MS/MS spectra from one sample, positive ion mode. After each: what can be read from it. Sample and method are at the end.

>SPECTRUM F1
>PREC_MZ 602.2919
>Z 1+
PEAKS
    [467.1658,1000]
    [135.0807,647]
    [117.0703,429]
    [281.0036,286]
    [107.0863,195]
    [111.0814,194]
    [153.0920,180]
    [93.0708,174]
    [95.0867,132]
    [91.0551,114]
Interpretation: By mass alone: 153.0920 C9H13O2+, 117.0703 C9H9+, 111.0814 C7H11O+, 107.0863 C8H11+, 95.0867 C7H11+, 93.0708 C7H9+, 91.0551 C7H7+. Formula: undetermined. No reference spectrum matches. It comes off at 652 s.

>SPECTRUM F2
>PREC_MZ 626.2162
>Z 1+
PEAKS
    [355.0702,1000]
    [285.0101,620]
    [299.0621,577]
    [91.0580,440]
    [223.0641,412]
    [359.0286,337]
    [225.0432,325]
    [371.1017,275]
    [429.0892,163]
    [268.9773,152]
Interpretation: Reads as siloxane background ion. Estimated probability 0.95. It comes off at 703 s.

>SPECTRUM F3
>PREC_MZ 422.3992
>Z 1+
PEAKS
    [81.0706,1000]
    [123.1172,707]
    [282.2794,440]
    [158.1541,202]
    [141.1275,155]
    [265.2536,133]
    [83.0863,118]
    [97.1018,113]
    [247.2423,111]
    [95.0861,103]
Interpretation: Ion formula probably C27H52NO2+. Estimated probability 0.80. It comes off at 651 s.
Peak assignments: 81.0706 C6H9+; 83.0863 C6H11+; 95.0861 C7H11+; 97.1018 C7H13+; 123.1172 C9H15+; 141.1275 C9H17O+; 158.1541 C9H20NO+; 247.2423 C18H31+; 265.2536 C18H33O+; 282.2794 C18H36NO+

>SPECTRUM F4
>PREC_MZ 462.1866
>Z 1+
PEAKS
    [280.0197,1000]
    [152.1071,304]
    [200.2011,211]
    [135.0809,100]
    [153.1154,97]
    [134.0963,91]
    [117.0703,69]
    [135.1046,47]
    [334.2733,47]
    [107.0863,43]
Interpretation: By mass alone: 135.0809 C9H11O+, 134.0963 C9H12N+, 117.0703 C9H9+. Formula: undetermined. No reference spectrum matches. It comes off at 539 s.

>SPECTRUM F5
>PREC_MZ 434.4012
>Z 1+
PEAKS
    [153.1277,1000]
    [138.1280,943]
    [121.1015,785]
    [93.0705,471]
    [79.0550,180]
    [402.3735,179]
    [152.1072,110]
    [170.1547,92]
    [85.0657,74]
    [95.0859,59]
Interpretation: Likely formula C28H51NO2 ([M+H]+, ion C28H52NO2+). Estimated probability 0.77. It comes off at 651 s.
Peak assignments: 79.0550 C6H7+; 85.0657 C5H9O+; 93.0705 C7H9+; 95.0859 C7H11+; 121.1015 C9H13+; 138.1280 C9H16N+; 152.1072 C9H14NO+; 153.1277 C10H17O+; 170.1547 C10H20NO+; 402.3735 C27H48NO+

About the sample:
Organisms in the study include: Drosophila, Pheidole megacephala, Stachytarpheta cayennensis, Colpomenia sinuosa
Acquired on: Q Exactive
Latitude and longitude as deposited: 21.64 N, 158.07 W
Material: seawater dissolved organic matter
Method: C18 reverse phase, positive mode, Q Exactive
Extract: methanol (100%)
Dataset: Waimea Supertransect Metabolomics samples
